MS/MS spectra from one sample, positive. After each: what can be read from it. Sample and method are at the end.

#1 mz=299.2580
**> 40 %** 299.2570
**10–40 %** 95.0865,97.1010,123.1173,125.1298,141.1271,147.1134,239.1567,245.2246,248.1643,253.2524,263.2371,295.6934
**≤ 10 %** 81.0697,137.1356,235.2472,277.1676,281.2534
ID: Composition C18H35O3+; not identified further. Observed at 525 s.

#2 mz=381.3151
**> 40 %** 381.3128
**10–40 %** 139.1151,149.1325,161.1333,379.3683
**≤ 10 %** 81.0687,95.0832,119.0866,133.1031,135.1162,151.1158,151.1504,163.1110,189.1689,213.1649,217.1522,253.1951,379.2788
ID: Small ions: 161.1333 C12H17+, 149.1325 C11H17+, 135.1162 C10H15+. Observed at 526 s.

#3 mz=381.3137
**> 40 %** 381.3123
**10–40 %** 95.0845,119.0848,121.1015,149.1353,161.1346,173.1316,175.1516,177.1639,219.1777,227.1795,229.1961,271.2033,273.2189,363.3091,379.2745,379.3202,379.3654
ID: Small ions: 173.1316 C13H17+, 121.1015 C9H13+, 119.0848 C9H11+. Observed at 527 s.

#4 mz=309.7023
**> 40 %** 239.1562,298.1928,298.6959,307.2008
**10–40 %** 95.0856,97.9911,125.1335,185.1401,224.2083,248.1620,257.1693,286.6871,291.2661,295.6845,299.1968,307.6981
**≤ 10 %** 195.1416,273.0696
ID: Small ions: 95.0856 C7H11+. Observed at 527 s.

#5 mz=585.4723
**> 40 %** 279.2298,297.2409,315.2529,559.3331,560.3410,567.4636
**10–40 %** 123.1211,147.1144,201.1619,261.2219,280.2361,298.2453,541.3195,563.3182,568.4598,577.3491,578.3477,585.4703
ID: Best ion formula, uncertain: C34H65O7+. This scan alone may not settle the call. Much of the strong signal is not assigned to this ion. Observed at 527 s.

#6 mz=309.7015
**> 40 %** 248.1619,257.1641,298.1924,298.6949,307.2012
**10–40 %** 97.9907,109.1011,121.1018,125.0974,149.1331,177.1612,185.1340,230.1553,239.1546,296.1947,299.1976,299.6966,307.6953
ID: Small ions: 109.1011 C8H13+. Observed at 528 s.

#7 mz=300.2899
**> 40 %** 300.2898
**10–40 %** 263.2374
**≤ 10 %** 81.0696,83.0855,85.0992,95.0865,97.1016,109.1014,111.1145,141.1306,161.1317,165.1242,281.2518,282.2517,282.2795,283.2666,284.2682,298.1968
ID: Composition C18H38NO2+; not identified further. Observed at 529 s.

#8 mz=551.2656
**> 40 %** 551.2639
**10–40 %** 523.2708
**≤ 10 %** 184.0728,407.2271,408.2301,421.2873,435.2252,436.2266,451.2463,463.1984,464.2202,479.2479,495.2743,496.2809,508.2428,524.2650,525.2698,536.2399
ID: Losses from the precursor: CO to 523.2708. Observed at 529 s.

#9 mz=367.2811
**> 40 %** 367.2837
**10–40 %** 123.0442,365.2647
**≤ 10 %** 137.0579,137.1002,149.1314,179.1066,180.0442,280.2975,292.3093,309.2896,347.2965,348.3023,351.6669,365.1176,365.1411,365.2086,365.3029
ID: Best ion formula, uncertain: C20H40NaO4+. Observed at 529 s.

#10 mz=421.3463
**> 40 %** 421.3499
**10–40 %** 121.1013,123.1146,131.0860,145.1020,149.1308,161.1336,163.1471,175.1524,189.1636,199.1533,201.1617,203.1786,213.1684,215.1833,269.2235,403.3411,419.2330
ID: Small ions: 145.1020 C11H13+, 131.0860 C10H11+, 121.1013 C9H13+. Observed at 529 s.

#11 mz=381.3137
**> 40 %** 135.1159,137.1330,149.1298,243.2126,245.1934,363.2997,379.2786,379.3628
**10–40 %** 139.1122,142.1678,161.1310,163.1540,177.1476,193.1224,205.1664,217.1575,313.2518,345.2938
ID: Losses from the precursor: 2 H2O to 345.2938, C5H8 to 313.2518. Small ions: 139.1122 C9H15O+, 137.1330 C10H17+. Observed at 529 s.

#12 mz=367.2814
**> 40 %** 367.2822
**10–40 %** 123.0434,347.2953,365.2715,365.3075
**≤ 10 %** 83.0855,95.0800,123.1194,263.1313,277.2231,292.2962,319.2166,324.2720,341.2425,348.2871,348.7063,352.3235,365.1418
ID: Small ions: 83.0855 C6H11+. Observed at 530 s.

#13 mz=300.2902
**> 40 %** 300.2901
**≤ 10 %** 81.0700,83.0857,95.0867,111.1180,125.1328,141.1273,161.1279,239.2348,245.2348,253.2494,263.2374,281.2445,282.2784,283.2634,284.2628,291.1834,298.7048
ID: Composition C18H38NO2+; not identified further. Observed at 531 s.

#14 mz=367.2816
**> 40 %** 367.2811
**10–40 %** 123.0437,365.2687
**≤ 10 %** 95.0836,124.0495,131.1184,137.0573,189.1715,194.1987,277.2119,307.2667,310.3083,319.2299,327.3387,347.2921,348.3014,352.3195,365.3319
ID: Small ions: 131.1184 C6H15N2O+. Observed at 531 s.

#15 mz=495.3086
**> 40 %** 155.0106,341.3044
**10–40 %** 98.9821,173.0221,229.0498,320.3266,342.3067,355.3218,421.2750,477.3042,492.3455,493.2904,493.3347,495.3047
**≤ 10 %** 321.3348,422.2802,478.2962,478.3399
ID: Best ion formula, uncertain: C24H48O8P+. Observed at 531 s.

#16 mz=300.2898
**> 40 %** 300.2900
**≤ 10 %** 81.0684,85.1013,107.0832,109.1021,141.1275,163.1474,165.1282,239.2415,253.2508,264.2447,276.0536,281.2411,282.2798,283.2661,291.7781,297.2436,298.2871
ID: Composition C18H38NO2+; not identified further. Observed at 532 s.

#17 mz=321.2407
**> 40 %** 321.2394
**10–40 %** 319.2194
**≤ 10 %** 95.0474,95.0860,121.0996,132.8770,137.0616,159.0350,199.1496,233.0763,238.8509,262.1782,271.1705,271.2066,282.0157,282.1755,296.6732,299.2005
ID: Small ions: 95.0860 C7H11+. Observed at 532 s.

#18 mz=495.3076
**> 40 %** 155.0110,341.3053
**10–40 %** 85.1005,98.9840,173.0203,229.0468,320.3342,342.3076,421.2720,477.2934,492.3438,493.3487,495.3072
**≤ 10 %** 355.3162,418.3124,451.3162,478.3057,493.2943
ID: Best ion formula, uncertain: C24H48O8P+. Class: Glycerophospholipids. Observed at 532 s.
Annotated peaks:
85.1005 C6H13+
98.9840 H4O4P+
155.0110 C3H8O5P+
173.0203 C3H10O6P+
229.0468 C6H14O7P+
341.3053 C21H41O3+ (C3H7O5P lost)
421.2720 C21H42O6P+ (C3H6O2 lost)
451.3162 C23H48O6P+ (CO2 lost)
495.3072 C24H48O8P+ (precursor)

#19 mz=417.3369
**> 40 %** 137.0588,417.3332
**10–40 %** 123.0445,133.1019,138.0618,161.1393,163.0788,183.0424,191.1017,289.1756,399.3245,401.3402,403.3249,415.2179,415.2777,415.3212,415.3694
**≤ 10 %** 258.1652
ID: Small ions: 161.1393 C6H17N4O+, 133.1019 C10H13+, 123.0445 C7H7O2+. Observed at 533 s.

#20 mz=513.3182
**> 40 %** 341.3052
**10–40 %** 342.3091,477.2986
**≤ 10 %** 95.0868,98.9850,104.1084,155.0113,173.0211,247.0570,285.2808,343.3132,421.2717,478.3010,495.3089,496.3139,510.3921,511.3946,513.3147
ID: Likely the lipid LPG 18:0 (C24H49O9P, [M+H]+). Observed at 533 s.
Annotated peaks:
247.0570 C6H16O8P+
341.3052 C21H41O3+ (C3H9O6P lost)
477.2986 C24H46O7P+ (2 H2O lost)
495.3089 C24H48O8P+ (H2O lost)
513.3147 C24H50O9P+ (precursor)

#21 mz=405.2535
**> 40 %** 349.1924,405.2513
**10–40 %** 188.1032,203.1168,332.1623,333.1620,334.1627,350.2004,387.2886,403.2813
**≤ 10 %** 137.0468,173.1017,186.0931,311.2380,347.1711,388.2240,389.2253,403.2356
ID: Best ion formula, uncertain: C26H33N2O2+. This scan alone may not settle the call. Observed at 533 s.

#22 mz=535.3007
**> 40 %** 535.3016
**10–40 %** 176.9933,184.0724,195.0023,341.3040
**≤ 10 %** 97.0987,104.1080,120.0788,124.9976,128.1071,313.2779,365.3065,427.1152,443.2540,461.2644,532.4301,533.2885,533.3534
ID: Small ions: 128.1071 C7H14NO+. Observed at 533 s.

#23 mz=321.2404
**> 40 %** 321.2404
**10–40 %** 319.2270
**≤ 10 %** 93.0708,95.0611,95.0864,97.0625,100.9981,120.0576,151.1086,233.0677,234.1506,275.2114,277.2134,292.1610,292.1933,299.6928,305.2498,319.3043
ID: Small ions: 95.0864 C7H11+, 95.0611 C5H7N2+. Observed at 533 s.

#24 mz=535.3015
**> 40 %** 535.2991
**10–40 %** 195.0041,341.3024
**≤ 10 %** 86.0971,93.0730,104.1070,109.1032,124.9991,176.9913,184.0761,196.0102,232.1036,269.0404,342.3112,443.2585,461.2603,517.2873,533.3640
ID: Small ions: 104.1070 C5H14NO+, 86.0971 C5H12N+. Observed at 534 s.

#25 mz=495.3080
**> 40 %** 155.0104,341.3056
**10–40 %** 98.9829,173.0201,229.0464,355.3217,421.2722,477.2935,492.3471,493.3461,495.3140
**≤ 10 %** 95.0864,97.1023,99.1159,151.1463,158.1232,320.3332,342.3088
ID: Best ion formula, uncertain: C24H48O8P+. Class: Glycerophospholipids. Observed at 535 s.
Annotated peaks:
95.0864 C7H11+
99.1159 C7H15+
155.0104 C3H8O5P+
173.0201 C3H10O6P+
229.0464 C6H14O7P+
341.3056 C21H41O3+ (C3H7O5P lost)
355.3217 C22H43O3+ (C2H5O5P lost)
421.2722 C21H42O6P+ (C3H6O2 lost)
495.3140 C24H48O8P+ (precursor)

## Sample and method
Organism: Mus musculus
Acquired on: maXis
Sample: method: reverse phase C18, ESI positive, maXis Impact HD; extract: ethanol-water (9:1); treatment: normal chow diet; material: feces; antibiotics: none; strain: FVB; health: TGFbrko; time: 2-3 months
Study: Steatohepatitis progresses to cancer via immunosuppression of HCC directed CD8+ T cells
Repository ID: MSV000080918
